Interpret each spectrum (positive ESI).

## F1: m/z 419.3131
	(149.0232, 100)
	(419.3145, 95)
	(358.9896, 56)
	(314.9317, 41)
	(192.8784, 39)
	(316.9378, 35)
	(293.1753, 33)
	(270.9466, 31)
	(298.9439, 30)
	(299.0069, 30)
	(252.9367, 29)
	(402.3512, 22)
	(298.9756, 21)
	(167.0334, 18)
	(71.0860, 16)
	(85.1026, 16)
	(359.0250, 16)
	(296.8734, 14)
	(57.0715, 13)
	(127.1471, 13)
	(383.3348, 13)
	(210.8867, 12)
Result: Best ion formula, uncertain: C26H43O4+. Retention time: 1074 s.

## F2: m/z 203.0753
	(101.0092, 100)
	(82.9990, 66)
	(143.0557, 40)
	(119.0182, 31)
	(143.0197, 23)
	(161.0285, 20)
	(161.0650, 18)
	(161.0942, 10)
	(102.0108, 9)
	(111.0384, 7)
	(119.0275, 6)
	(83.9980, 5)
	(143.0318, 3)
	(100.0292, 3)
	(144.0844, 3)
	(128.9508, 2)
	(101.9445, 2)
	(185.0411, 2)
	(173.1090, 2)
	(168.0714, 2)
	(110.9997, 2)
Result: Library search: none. No confident formula. Neutral losses: C2H2O to 161.0650, C3H6 to 161.0285, C2H4O2 to 143.0557. Retention time: 1078 s.

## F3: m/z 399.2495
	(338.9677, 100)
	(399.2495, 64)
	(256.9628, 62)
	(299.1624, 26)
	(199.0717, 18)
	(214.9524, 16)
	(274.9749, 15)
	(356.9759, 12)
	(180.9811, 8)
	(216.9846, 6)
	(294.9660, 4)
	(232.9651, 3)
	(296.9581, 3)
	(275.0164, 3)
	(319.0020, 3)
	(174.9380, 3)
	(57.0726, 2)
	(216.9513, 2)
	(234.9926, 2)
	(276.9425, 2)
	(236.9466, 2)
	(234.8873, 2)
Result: Best ion formula, uncertain: C18H40O7P+. This scan alone may not settle the call. Some main peaks are unassigned, so the spectrum may be mixed. Retention time: 1126 s.

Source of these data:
Run type: pooled QC
Project: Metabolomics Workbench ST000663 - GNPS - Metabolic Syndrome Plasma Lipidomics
